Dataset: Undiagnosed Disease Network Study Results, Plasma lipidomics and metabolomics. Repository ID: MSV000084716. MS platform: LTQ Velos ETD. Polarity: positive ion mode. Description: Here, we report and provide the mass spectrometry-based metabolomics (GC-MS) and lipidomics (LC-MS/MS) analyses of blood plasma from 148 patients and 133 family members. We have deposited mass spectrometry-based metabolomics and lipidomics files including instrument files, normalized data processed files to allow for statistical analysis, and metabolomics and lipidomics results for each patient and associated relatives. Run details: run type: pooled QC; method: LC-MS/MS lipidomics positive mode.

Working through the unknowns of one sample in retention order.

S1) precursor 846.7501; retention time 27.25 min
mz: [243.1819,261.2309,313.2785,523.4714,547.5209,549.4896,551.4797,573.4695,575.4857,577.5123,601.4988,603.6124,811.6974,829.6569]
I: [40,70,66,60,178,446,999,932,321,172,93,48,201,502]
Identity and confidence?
Tentative composition C53H100NO6+.

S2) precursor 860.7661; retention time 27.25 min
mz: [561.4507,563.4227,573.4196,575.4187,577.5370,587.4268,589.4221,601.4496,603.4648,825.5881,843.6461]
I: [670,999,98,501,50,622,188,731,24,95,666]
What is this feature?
Tentative composition C54H102NO6+. Some main peaks are unassigned, so the spectrum may be mixed.

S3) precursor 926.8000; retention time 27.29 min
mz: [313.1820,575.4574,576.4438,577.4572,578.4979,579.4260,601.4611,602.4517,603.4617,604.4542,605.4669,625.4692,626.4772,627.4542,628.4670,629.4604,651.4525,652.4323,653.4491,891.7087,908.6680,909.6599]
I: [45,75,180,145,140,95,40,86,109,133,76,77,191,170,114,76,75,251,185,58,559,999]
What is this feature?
Composition C59H106NO6+; not identified further. The selected precursor is its M+2 isotope peak.

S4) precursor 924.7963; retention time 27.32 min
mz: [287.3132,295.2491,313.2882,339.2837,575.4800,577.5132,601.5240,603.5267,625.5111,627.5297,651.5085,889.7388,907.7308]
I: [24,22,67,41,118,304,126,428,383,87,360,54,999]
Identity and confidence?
Tentative composition C59H106NO6+. Some main peaks are unassigned, so the spectrum may be mixed.

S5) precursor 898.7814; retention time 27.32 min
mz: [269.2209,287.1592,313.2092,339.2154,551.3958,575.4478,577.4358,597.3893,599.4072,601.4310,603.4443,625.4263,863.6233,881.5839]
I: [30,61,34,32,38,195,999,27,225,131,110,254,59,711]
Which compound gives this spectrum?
Tentative composition C57H104NO6+. Some main peaks are unassigned, so the spectrum may be mixed.

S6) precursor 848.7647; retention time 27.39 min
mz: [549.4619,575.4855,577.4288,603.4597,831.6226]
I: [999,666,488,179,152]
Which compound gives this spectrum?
Tentative composition C53H102NO6+. A better scan would help confirm this. Some main peaks are unassigned, so the spectrum may be mixed.

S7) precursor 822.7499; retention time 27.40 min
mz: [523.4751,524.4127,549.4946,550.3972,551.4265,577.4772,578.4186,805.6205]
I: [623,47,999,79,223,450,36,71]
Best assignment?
Tentative composition C51H100NO6+.

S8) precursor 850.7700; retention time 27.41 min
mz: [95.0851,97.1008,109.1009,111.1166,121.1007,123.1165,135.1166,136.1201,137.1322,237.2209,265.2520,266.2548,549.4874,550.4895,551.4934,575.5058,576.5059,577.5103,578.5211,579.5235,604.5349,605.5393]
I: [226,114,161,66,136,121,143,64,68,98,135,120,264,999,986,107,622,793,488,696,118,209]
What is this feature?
Tentative composition C53H102NO6+. The selected precursor is its M+2 isotope peak.

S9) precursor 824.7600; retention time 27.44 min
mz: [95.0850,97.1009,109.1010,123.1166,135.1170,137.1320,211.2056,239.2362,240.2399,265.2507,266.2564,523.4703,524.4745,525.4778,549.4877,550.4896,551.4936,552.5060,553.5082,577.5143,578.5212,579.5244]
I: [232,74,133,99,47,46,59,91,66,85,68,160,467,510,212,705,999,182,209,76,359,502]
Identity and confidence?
Tentative composition C51H100NO6+. The selected precursor is its M+2 isotope peak.

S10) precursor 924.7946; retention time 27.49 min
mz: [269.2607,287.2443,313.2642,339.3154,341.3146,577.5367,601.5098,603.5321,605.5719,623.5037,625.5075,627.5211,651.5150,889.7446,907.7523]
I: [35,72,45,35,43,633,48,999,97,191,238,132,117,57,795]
annotation: [null,null,null,null,null,null,null,"C39H71O4+",null,"C41H67O4+","C40H67NO4+•","C40H69NO4+•",null,null,null]
Which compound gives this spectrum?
Tentative composition C59H106NO6+. A better scan would help confirm this. Confidence 0.79.

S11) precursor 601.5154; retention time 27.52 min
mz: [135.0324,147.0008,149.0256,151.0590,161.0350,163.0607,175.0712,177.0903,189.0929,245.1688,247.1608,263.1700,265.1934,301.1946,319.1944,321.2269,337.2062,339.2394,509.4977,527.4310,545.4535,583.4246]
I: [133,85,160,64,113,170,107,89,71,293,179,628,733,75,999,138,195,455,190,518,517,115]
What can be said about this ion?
Tentative composition C39H69O4+. A better scan would help confirm this. Some main peaks are unassigned, so the spectrum may be mixed.

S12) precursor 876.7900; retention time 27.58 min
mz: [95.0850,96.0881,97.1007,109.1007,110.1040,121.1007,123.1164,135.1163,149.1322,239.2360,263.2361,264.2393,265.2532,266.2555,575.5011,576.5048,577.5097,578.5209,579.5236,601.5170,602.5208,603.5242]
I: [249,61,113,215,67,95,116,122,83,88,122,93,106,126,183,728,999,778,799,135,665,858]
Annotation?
Tentative composition C55H104NO6+. The selected precursor is its M+2 isotope peak.

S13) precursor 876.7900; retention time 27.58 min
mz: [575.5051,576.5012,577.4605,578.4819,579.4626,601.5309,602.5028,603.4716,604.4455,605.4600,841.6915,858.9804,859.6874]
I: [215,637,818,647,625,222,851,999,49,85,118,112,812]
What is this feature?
Tentative composition C55H104NO6+. The selected precursor is its M+2 isotope peak.

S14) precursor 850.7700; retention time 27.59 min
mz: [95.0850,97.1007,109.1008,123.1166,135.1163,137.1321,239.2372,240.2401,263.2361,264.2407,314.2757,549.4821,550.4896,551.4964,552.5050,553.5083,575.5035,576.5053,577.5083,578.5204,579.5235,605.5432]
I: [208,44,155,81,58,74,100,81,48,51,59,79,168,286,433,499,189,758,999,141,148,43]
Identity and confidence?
Composition C53H102NO6+; not identified further. The selected precursor is its M+2 isotope peak.

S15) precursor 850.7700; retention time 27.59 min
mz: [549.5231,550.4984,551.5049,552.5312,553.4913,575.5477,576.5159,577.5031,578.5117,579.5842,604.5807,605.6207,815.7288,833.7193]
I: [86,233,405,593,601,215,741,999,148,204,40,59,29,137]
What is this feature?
Tentative composition C53H102NO6+. Likely class: Glycerolipids. The selected precursor is its M+2 isotope peak. Confidence 0.86.

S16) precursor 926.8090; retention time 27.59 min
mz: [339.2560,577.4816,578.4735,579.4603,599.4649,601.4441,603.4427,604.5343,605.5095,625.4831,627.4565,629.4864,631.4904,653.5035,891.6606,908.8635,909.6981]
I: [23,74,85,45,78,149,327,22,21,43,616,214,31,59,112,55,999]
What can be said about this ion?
Tentative composition C59H108NO6+. A better scan would help confirm this. Some main peaks are unassigned, so the spectrum may be mixed.

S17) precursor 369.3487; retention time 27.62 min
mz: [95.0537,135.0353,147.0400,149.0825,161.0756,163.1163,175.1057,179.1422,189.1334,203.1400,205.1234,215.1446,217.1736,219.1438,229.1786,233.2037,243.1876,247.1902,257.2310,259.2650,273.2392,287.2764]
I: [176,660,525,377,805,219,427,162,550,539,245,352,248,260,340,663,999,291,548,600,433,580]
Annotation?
Composition C27H45+; not identified further. A better scan would help confirm this. Some main peaks are unassigned, so the spectrum may be mixed.

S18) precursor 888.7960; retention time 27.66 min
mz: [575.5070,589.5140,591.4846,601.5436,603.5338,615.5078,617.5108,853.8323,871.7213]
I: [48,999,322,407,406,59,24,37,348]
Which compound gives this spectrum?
Tentative composition C56H106NO6+. A better scan would help confirm this.

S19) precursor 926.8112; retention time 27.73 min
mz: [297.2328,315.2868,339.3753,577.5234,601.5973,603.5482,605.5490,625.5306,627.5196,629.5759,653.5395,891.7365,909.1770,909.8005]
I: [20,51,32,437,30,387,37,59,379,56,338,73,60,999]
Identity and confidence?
Composition C59H108NO6+; not identified further. A better scan would help confirm this.

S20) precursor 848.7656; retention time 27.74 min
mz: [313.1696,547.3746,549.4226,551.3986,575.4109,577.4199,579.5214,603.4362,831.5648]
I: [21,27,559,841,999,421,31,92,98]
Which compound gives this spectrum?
Composition C53H102NO6+; not identified further. A better scan would help confirm this. Some main peaks are unassigned, so the spectrum may be mixed.

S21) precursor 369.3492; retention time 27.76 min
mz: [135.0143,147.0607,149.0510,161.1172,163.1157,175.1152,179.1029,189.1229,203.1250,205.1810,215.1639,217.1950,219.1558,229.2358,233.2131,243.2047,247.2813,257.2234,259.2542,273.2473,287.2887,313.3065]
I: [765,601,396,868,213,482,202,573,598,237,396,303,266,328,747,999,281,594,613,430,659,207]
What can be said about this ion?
Tentative composition C27H45+. A better scan would help confirm this. Some main peaks are unassigned, so the spectrum may be mixed.

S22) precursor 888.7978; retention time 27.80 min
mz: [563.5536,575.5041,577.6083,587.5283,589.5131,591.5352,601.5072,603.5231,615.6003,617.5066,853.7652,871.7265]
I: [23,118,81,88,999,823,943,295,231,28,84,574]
annotation: [null,"C37H67O4+",null,null,null,"C38H71O4+","C38H67NO4+•","C38H69NO4+•",null,null,"C56H101O5+ (H2O + NH3 lost)",null]
Which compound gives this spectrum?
Composition C56H106NO6+; not identified further. Confidence 1.00.
